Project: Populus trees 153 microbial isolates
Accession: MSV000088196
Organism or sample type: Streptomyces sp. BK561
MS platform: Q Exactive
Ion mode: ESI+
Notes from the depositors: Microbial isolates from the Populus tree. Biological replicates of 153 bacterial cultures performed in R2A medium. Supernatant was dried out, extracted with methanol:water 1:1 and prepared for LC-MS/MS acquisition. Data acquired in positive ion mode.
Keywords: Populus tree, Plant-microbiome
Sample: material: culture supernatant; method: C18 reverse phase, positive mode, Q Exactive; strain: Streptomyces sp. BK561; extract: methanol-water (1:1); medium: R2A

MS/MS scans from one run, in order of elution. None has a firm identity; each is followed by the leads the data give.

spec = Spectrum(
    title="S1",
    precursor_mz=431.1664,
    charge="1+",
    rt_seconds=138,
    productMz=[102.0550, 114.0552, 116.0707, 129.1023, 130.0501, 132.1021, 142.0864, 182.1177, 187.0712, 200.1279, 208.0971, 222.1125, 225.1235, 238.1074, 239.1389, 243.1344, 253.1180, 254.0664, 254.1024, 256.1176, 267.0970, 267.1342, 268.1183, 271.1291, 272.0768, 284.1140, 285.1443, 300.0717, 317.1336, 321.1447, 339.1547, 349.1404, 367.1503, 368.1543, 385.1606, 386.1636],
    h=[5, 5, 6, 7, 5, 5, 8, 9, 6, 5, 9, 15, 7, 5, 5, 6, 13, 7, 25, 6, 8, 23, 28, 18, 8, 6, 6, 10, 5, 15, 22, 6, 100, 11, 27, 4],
    annotation=["C4H8NO2+", "C5H8NO2+", "C5H10NO2+", "C6H13N2O+", "C5H8NO3+", "C6H14NO2+", "C7H12NO2+", "C10H16NO2+", "C7H11N2O4+", "C10H18NO3+", "C11H14NO3+", "C12H16NO3+", "C11H17N2O3+", "C12H16NO4+", "C12H19N2O3+", "C11H19N2O4+", "C12H17N2O4+", "C11H12NO6+", "C12H16NO5+", "C12H18NO5+", "C12H15N2O5+", "C13H19N2O4+", "C13H18NO5+", "C12H19N2O5+", "C11H14NO7+", "C13H18NO6+", "C13H21N2O5+", "C12H14NO8+", "C13H21N2O7+", "C16H21N2O5+", "C16H23N2O6+ loss of C2H4O4", "C17H21N2O6+ loss of CH6O4", "C17H23N2O7+ loss of CH2O2 + H2O", "", "C17H25N2O8+ loss of CH2O2", ""]
)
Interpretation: C18H27N2O10+; most likely C18H26N2O10 as [M+H]+. No structure assigned. Likely class: Carboxylic acids and derivatives. This scan alone may not settle the call. (p = 0.84)

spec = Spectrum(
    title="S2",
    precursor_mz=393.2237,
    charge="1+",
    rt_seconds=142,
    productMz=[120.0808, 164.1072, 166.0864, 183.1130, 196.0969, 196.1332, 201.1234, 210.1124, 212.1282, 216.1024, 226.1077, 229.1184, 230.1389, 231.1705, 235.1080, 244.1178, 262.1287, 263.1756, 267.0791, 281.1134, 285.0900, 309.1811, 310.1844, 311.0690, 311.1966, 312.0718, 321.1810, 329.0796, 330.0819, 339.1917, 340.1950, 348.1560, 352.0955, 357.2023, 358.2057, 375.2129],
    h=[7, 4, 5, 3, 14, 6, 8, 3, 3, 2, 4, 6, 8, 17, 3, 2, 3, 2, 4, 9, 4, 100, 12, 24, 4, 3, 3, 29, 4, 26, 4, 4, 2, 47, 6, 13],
    annotation=["", "", "C9H12NO2+", "", "C10H14NO3+", "C11H18NO2+", "C9H17N2O3+", "", "", "", "", "C10H17N2O4+", "C11H20NO4+", "C11H23N2O3+", "", "", "", "", "", "", "", "C16H25N2O4+ loss of CH8O4", "", "", "", "", "", "", "", "C17H27N2O5+ loss of 3 H2O", "", "", "", "C17H29N2O6+ loss of 2 H2O", "", "C17H31N2O7+ loss of H2O"]
)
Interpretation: Tentative composition C17H33N2O8+. (p = 0.67)

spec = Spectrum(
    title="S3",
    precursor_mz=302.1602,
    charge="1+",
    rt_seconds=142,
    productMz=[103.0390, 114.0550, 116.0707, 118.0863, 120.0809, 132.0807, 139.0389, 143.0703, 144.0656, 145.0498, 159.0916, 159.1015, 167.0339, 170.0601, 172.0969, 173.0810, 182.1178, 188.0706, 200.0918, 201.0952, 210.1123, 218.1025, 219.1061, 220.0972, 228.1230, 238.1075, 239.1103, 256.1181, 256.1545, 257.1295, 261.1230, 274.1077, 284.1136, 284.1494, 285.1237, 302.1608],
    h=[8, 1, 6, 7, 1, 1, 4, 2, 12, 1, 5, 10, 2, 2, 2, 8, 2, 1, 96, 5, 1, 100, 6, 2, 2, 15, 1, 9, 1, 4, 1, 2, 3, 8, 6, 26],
    annotation=["C4H7O3+", "", "C5H10NO2+", "C5H12NO2+", "", "", "", "", "C6H10NO3+", "", "", "C8H15O3+", "", "", "", "C8H13O4+", "", "", "C9H14NO4+", "", "", "C9H16NO5+ loss of C5H8O", "", "", "", "C12H16NO4+ loss of C2H8O2", "", "C12H18NO5+ loss of C2H6O", "", "", "", "", "", "C14H22NO5+ loss of H2O", "", "C14H24NO6+ (precursor)"]
)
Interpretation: Tentative composition C14H24NO6+. This scan alone may not settle the call. (p = 0.75)

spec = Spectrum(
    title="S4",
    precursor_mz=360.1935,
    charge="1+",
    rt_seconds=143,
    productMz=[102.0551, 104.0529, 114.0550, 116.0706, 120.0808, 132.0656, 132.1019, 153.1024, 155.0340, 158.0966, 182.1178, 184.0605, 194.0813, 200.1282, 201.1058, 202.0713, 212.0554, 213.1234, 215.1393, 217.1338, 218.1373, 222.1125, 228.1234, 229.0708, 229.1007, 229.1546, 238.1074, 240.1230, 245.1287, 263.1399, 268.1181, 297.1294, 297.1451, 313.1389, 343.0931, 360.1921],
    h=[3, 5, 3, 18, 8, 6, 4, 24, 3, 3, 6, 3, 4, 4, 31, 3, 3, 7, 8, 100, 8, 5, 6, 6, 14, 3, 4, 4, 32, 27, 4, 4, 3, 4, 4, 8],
    annotation=["", "C4H10NS+", "", "C5H10NO2+", "", "C5H10NO3+", "", "C8H13N2O+", "", "", "C10H16NO2+", "", "", "", "C9H17N2OS+", "", "", "C10H17N2O3+", "C10H19N2O3+", "C13H17N2O+", "", "C12H16NO3+", "C11H18NO4+", "", "C10H17N2O2S+", "", "", "C12H18NO4+", "C14H17N2O2+", "C14H19N2O3+ loss of C2H11NOS", "", "", "", "", "", "C16H30N3O4S+ (precursor)"]
)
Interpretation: C16H30N3O4S+; most likely C16H29N3O4S as [M+H]+. No structure assigned. This scan alone may not settle the call. (p = 0.78)

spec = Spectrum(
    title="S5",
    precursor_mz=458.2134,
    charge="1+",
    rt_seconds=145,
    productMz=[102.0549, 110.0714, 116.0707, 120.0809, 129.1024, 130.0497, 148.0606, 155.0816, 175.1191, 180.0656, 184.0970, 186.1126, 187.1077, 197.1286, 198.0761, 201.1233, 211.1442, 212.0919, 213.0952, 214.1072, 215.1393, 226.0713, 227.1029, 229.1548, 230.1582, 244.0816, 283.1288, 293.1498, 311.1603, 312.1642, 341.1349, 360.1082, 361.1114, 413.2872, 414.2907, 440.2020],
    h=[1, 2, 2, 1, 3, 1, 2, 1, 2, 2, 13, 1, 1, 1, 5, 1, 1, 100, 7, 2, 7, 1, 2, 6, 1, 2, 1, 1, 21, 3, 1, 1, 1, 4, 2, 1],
    annotation=["", "", "", "", "", "", "", "", "", "", "C9H14NO3+", "", "", "", "C9H12NO4+", "", "", "C10H14NO4+", "", "", "C10H19N2O3+", "", "", "C11H21N2O3+", "", "", "", "", "C15H23N2O5+", "", "", "", "", "", "", ""]
)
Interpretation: C20H32N3O9+; most likely C20H31N3O9 as [M+H]+. No structure assigned. (p = 0.85)

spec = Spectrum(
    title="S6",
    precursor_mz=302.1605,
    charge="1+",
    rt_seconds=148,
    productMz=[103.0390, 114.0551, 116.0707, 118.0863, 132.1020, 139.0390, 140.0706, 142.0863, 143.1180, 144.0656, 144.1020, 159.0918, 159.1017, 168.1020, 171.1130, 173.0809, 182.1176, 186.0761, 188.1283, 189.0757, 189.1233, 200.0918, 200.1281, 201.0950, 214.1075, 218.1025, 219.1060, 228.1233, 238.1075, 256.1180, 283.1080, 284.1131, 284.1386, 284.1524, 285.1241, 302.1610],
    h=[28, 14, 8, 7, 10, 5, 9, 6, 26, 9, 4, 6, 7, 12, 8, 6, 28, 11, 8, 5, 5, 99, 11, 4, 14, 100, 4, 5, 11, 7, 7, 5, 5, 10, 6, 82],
    annotation=["C4H7O3+", "C5H8NO2+", "C5H10NO2+", "C5H12NO2+", "C6H14NO2+", "C7H7O3+", "C7H10NO2+", "C7H12NO2+", "", "C6H10NO3+", "C7H14NO2+", "", "C8H15O3+", "C9H14NO2+", "", "C8H13O4+", "C10H16NO2+", "C8H12NO4+", "C9H18NO3+", "C8H13O5+", "", "C9H14NO4+", "C10H18NO3+", "", "C10H16NO4+ loss of C4H8O2", "C9H16NO5+ loss of C5H8O", "", "C11H18NO4+ loss of C3H6O2", "C12H16NO4+ loss of C2H8O2", "C12H18NO5+ loss of C2H6O", "", "", "", "", "", "C14H24NO6+ (precursor)"]
)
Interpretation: Ion formula C14H24NO6+; adduct and structure open. This scan alone may not settle the call. (p = 0.91)

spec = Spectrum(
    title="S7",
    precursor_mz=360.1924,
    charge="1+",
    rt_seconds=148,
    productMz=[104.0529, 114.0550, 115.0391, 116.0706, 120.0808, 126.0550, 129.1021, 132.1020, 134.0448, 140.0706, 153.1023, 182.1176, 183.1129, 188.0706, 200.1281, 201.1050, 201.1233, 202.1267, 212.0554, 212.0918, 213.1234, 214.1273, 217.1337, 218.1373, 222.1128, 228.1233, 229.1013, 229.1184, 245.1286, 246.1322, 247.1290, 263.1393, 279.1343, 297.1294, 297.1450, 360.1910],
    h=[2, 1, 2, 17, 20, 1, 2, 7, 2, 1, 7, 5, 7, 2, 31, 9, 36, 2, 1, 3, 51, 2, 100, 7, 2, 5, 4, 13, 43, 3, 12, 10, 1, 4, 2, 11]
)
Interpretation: Likely calcium adduct ion: CaC15H32N2O5+. (p = 0.52)

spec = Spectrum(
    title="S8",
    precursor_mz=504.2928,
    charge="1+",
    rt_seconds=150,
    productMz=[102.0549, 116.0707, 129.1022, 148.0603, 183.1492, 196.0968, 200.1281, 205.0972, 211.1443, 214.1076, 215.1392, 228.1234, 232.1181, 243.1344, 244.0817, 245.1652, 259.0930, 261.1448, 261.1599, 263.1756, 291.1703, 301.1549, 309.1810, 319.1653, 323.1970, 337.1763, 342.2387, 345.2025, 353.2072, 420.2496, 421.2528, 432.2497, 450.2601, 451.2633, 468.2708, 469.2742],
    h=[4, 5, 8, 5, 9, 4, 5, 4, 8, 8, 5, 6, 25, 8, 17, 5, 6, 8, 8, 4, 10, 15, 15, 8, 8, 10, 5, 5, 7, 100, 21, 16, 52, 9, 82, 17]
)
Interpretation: Precursor loses 2 H2O to 468.2708, 3 H2O to 450.2601. Small ions: 129.1022 C6H13N2O+.

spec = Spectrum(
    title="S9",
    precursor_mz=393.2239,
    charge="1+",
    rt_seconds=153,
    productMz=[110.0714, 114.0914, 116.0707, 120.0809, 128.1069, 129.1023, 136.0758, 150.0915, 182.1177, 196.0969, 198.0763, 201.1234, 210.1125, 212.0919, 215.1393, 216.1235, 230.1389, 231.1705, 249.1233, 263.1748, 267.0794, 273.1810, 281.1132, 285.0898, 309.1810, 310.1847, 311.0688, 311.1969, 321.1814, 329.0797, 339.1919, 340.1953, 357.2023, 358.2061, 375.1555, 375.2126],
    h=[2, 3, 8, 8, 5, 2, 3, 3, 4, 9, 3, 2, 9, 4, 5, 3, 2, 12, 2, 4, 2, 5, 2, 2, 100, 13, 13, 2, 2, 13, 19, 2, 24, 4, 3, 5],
    annotation=["", "", "C5H10NO2+", "", "C7H14NO+", "", "", "", "", "C10H14NO3+", "", "", "C11H16NO3+", "", "C10H19N2O3+", "", "", "C11H23N2O3+", "", "", "", "C13H25N2O4+", "", "", "C16H25N2O4+ loss of CH8O4", "", "", "", "", "", "C17H27N2O5+ loss of 3 H2O", "", "C17H29N2O6+ loss of 2 H2O", "", "", "C17H31N2O7+ loss of H2O"]
)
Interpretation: Tentative composition C17H33N2O8+. (p = 0.67)

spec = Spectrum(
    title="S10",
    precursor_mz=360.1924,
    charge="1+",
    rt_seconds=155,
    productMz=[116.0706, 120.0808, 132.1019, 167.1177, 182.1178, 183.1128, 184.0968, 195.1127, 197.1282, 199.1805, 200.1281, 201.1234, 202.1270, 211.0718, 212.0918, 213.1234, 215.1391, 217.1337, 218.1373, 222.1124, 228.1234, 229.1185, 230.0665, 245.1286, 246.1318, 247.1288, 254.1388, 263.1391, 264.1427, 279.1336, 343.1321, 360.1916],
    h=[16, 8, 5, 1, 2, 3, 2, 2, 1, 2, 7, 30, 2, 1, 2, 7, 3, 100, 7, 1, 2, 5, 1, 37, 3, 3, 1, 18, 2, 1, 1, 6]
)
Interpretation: Likely calcium adduct ion: CaC15H32N2O5+. (p = 0.52)

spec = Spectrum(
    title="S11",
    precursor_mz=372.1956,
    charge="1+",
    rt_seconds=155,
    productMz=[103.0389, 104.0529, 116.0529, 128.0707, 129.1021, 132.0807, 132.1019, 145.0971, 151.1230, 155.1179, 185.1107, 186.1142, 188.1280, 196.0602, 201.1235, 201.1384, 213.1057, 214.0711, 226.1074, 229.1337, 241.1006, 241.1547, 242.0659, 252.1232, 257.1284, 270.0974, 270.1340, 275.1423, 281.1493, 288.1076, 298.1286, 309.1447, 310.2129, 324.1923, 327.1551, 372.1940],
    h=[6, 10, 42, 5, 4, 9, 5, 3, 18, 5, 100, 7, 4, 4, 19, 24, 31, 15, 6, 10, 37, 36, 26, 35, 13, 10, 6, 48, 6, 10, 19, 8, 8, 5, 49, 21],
    annotation=["C4H7O3+", "C4H10NS+", "C5H10NS+", "C6H10NO2+", "", "C9H10N+", "C6H14NO2+", "", "C9H15N2+", "C8H15N2O+", "C9H17N2S+", "", "C9H18NO3+", "C9H10NO4+", "C9H17N2O3+", "C13H17N2+", "C10H17N2OS+", "", "C11H16NO4+", "C14H17N2O+", "C11H17N2O2S+", "C12H21N2O3+", "", "C13H18NO4+", "C15H17N2O2+", "", "", "C12H23N2O3S+ loss of C5H7NO", "C14H21N2O4+ loss of C3H9NS", "", "", "", "C16H28N3O3+ loss of CH2OS", "C16H26N3O4+ loss of CH4S", "", "C17H30N3O4S+ (precursor)"]
)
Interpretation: C17H30N3O4S+; most likely C17H29N3O4S as [M+H]+. No structure assigned. This scan alone may not settle the call. (p = 0.76)

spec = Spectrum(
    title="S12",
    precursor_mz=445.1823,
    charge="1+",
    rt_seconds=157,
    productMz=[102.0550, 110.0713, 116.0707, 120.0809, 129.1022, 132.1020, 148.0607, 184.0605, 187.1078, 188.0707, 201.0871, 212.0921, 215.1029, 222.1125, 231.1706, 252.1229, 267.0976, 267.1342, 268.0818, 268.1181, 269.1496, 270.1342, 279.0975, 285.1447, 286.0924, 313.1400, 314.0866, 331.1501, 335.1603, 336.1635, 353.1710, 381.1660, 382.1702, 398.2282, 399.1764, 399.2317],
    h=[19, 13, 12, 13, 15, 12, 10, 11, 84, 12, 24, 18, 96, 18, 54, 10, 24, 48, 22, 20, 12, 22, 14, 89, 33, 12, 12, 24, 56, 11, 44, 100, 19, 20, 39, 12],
    annotation=["C4H8NO2+", "", "C5H10NO2+", "", "C6H13N2O+", "C6H14NO2+", "C5H10NO4+", "C8H10NO4+", "C8H15N2O3+", "C11H10NO2+", "C8H13N2O4+", "C10H14NO4+", "C9H15N2O4+", "C12H16NO3+", "C11H23N2O3+", "C13H18NO4+", "C12H15N2O5+", "C13H19N2O4+", "C12H14NO6+", "C13H18NO5+", "C13H21N2O4+", "C13H20NO5+", "C13H15N2O5+", "C13H21N2O5+", "C12H16NO7+", "C14H21N2O6+", "C13H16NO8+", "C14H23N2O7+", "C17H23N2O5+", "", "C17H25N2O6+ loss of C2H4O4", "C18H25N2O7+ loss of CH2O2 + H2O", "", "", "C18H27N2O8+ loss of CH2O2", ""]
)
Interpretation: C19H29N2O10+; most likely C19H28N2O10 as [M+H]+. No structure assigned. Likely class: Carboxylic acids and derivatives. (p = 0.90)

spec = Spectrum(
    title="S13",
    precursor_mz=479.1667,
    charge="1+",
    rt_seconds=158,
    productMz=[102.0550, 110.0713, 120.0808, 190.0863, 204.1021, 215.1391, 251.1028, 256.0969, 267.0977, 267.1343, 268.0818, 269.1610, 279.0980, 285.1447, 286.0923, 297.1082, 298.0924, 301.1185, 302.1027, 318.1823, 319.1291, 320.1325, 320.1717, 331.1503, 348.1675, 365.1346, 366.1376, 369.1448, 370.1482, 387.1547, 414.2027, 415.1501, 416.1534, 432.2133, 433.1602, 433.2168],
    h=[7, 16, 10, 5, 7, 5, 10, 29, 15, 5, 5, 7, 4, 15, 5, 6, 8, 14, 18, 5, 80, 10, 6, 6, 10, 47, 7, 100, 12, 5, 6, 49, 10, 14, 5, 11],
    annotation=["C4H8NO2+", "", "", "C11H12NO2+", "C12H14NO2+", "C10H19N2O3+", "C12H15N2O4+", "C15H14NO3+", "C12H15N2O5+", "C13H19N2O4+", "C12H14NO6+", "", "C13H15N2O5+", "C13H21N2O5+", "C12H16NO7+", "C13H17N2O6+", "C13H16NO7+", "C16H17N2O4+", "C16H16NO5+", "", "C16H19N2O5+", "", "", "C14H23N2O7+", "", "C17H21N2O7+", "", "C20H21N2O5+", "", "C20H23N2O6+ loss of C2H4O4", "", "C21H23N2O7+ loss of CH2O2 + H2O", "", "", "C21H25N2O8+ loss of CH2O2", ""]
)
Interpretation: C22H27N2O10+; most likely C22H26N2O10 as [M+H]+. No structure assigned. This scan alone may not settle the call. (p = 0.81)

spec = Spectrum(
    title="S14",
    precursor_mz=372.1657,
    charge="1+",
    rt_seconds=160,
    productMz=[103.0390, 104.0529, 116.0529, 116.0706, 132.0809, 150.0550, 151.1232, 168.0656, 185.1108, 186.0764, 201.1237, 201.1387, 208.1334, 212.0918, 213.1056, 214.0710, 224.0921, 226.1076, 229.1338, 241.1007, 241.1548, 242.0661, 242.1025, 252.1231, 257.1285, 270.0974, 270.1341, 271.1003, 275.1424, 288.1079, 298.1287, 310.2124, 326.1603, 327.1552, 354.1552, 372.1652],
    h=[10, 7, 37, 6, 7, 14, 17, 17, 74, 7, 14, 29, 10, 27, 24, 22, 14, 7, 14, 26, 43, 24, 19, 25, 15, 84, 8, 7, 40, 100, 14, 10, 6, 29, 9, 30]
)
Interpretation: Ion formula C17H26NO8+; adduct and structure open. This scan alone may not settle the call.

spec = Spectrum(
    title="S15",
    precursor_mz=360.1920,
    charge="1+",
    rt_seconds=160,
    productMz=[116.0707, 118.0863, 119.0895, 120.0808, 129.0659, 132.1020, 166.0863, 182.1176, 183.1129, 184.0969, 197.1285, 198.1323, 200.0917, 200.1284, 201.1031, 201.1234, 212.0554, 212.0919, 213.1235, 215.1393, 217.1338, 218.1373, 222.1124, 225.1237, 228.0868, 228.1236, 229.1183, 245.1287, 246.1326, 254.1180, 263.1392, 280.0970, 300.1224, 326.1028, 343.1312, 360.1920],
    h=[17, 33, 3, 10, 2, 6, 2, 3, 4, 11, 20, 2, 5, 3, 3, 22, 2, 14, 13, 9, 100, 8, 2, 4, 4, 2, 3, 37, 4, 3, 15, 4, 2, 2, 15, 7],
    annotation=["C5H10NO2+", "C5H12NO2+", "", "", "", "C6H14NO2+", "", "", "", "C9H14NO3+", "C10H17N2O2+", "", "C9H14NO4+", "", "", "C9H17N2O3+", "", "C10H14NO4+", "C10H17N2O3+", "C10H19N2O3+", "C13H17N2O+", "", "", "", "", "", "", "C14H17N2O2+", "", "", "C14H19N2O3+ loss of C5H7NO", "", "", "", "", "C19H26N3O4+ (precursor)"]
)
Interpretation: Tentatively Pro-Phe-Pro, O=C(NC(Cc1ccccc1)C(=O)N1CCCC1C(=O)O)C1CCCN1 or a related isomer (C19H25N3O4, [M+H]+). Likely class: Polypeptides. (p = 0.51).
Possible structures for C19H25N3O4 [M+H]+ (probability): Pro-Phe-Pro, O=C(NC(Cc1ccccc1)C(=O)N1CCCC1C(=O)O)C1CCCN1 0.28 | Phe-Pro-Pro, NC(Cc1ccccc1)C(=O)N1CCCC1C(=O)N1CCCC1C(=O)O 0.22 | something else 0.50

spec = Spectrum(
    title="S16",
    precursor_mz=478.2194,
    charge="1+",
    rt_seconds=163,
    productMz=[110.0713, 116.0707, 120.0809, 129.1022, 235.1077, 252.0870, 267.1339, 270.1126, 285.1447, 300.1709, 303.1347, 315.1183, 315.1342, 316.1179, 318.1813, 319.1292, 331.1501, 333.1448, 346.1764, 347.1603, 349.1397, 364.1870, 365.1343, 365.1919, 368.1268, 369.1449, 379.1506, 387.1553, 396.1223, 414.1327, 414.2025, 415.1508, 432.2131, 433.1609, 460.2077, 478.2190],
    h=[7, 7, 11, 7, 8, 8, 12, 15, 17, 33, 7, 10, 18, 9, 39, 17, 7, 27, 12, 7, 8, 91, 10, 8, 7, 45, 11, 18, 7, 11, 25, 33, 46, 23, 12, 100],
    annotation=["C5H8N3+", "C5H10NO2+", "", "C6H13N2O+", "C12H15N2O3+", "C12H14NO5+", "C13H19N2O4+", "C16H16NO3+", "C13H21N2O5+", "C17H22N3O2+", "C16H19N2O4+", "C13H19N2O7+", "C17H19N2O4+", "C17H18NO5+", "C17H24N3O3+", "C16H19N2O5+", "C14H23N2O7+", "C17H21N2O5+", "C18H24N3O4+", "C18H23N2O5+", "C17H21N2O6+", "C18H26N3O5+", "C17H21N2O7+", "", "", "C20H21N2O5+", "C18H23N2O7+ loss of C5H9NO", "C20H23N2O6+ loss of C3H9NO2", "", "", "C22H28N3O5+ loss of CH2O2 + H2O", "C21H23N2O7+ loss of C2H9NO", "C22H30N3O6+ loss of CH2O2", "C21H25N2O8+ loss of C2H7N", "C23H30N3O7+ loss of H2O", "C23H32N3O8+ (precursor)"]
)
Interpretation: C23H32N3O8+; most likely C23H31N3O8 as [M+H]+. No structure assigned. (p = 0.89)
